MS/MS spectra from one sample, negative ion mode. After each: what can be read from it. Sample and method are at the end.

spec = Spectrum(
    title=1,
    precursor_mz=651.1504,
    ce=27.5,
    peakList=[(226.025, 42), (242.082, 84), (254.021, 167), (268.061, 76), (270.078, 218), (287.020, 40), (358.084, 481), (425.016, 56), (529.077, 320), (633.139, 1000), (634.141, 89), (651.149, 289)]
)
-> C36H27O12-; most likely C36H28O12 as [M-H]-. No structure assigned.
Assigned peaks: 358.084 C22H14O5-•; 529.077 C28H17O11-; 633.139 C36H25O11- (loss of H2O); 651.149 C36H27O12- (precursor)
Chance of each structure for C36H28O12 [M-H]-: Griffipavixanthone, CC1=CC2c3c(c(O)c(O)c4oc5cc(O)cc(O)c5c(=O)c34)C(c3cc(O)c(O)c4oc5cc(O)cc(O)c5c(=O)c34)C2C(C)(C)C1 (0.36); CC1=CC2c3c(O)c(O)c4oc5cc(O)cc(O)c5c(=O)c4c3C(c3cc(O)c(O)c4oc5cc(O)cc(O)c5c(=O)c34)C2C(C)(C)C1 (0.04); none of these (0.60)

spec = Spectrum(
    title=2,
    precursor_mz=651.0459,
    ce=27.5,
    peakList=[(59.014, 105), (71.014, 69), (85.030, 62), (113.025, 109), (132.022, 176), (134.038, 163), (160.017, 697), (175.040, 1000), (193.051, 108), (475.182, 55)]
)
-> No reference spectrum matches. Ranked ion formulas (unconfirmed): C26H19O20- (94% of fragment height). Low-mass fragments fit 113.025 C5H5O3-, 85.030 C4H5O2-, 71.014 C3H3O2-, 59.014 C2H3O2-.

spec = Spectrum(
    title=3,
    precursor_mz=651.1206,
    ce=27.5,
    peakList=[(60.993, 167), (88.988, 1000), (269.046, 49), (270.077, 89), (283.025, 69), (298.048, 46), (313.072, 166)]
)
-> Best ion formula, uncertain: C28H27O18-.
Assigned peaks: 60.993 CHO3-; 88.988 C2HO4-; 269.046 C15H9O5-; 313.072 C17H13O6-

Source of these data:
Organism listed for the study: Scutellaria barbata
MS platform: Q Exactive
Title: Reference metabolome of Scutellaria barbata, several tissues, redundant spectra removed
